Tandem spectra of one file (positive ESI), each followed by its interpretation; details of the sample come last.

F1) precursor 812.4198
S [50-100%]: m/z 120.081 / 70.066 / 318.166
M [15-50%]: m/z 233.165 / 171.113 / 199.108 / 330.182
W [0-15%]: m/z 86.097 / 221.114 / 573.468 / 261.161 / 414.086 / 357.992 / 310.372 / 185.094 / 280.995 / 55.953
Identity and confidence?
Likely formula C40H57N7O11 ([M+H]+, ion C40H58N7O11+). Confidence 0.87. It comes off at 207 s.
Peak assignments: 330.182: C18H24N3O3+ | 318.166: C11H22N6O5+• | 261.161: C15H21N2O2+ | 233.165: C14H21N2O+ | 221.114: C8H17N2O5+ | 199.108: C9H15N2O3+ | 171.113: C8H15N2O2+ | 120.081: C8H10N+ | 86.097: C5H12N+ | 70.066: C4H8N+

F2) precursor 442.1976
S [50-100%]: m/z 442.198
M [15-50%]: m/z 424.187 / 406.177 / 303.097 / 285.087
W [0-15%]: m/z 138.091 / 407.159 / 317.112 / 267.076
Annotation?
Likely formula C23H27N3O6 ([M+H]+, ion C23H28N3O6+). Confidence 0.83. It comes off at 199 s.
Peak assignments: 442.198: C23H28N3O6+ (precursor) | 424.187: C23H26N3O5+ | 406.177: C23H24N3O4+ | 285.087: C15H13N2O4+ | 267.076: C15H11N2O3+ | 138.091: C8H12NO+

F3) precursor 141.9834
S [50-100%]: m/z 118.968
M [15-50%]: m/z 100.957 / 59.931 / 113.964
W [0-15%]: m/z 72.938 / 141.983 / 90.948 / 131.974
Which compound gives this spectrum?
Likely inorganic or metal-containing ion. Confidence 0.80. It comes off at 496 s.

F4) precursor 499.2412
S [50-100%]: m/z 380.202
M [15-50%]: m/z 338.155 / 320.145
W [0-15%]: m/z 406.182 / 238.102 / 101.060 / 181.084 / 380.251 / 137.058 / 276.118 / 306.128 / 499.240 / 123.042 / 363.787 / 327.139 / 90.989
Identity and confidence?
[M+H]+ of C31H31FN2O3, probably CC(C)c1c(C(=O)Nc2ccccc2)c(-c2ccccc2)c(-c2ccc(F)cc2)n1CCCCC(=O)O. Confidence 0.77. It comes off at 377 s.
Ranked candidates for C31H31FN2O3 [M+H]+: CC(C)c1c(C(=O)Nc2ccccc2)c(-c2ccccc2)c(-c2ccc(F)cc2)n1CCCCC(=O)O 77% | something else 23%
Peak assignments: 499.240: C31H32FN2O3+ (precursor) | 306.128: C23H16N+ | 276.118: C19H15FN+ | 101.060: C5H9O2+ (*CCCCC(=O)O)

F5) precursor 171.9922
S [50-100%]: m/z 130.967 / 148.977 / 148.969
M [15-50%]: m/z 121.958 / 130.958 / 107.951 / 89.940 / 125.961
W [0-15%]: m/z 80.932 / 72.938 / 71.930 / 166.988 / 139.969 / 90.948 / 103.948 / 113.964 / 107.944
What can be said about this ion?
Likely inorganic or metal-containing ion. Confidence 0.80. It comes off at 718 s.

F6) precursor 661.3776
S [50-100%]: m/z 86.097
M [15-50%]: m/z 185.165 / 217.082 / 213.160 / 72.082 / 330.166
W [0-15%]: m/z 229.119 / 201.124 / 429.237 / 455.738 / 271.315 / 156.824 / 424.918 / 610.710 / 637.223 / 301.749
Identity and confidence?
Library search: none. Formula: undetermined. Small ions: 86.097 C5H12N+. It comes off at 163 s.

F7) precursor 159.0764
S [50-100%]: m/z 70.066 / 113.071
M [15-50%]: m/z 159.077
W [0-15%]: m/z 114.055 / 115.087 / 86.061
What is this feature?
Likely formula C6H10N2O3 ([M+H]+, ion C6H11N2O3+). Confidence 0.86. It comes off at 16 s.
Ranked candidates for C6H10N2O3 [M+H]+: NC(CCCN=C=O)C(=O)O (in silico) 9% | 2-oxo-1,3-diazepane-4-carboxylic acid, O=C1NCCCC(C(=O)O)N1 7% | something else 84%
Peak assignments: 159.077: C6H11N2O3+ (precursor) | 115.087: C5H11N2O+ | 114.055: C5H8NO2+ | 113.071: C5H9N2O+ | 86.061: C4H8NO+ | 70.066: C4H8N+

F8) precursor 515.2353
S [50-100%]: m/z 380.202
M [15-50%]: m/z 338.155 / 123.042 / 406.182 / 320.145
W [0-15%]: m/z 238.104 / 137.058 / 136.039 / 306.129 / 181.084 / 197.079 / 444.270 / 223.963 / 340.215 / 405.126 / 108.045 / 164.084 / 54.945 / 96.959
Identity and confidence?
Likely formula C31H31FN2O4 ([M+H]+, ion C31H32FN2O4+). Confidence 0.77. It comes off at 368 s.
Ranked candidates for C31H31FN2O4 [M+H]+: CC(C)c1c(C(=O)Nc2ccc(O)cc2)c(-c2ccccc2)c(-c2ccc(F)cc2)n1CCCCC(=O)O (in silico) 16% | something else 84%
Peak assignments: 405.126: C23H18FN2O4+ | 238.104: C16H13FN+ | 136.039: C7H6NO2+ | 108.045: C6H6NO+

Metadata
Organism: Homo sapiens
Mass spectrometer: Q Exactive
Preparation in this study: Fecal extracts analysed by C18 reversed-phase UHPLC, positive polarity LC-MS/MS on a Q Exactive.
Time: day 01
Material: feces
Method: C18 RP-UHPLC, positive LC-MS/MS, Q Exactive
Study: SEED - Hyperbaric Follow-Up Nov 2020
Tags: human, fecal
Repository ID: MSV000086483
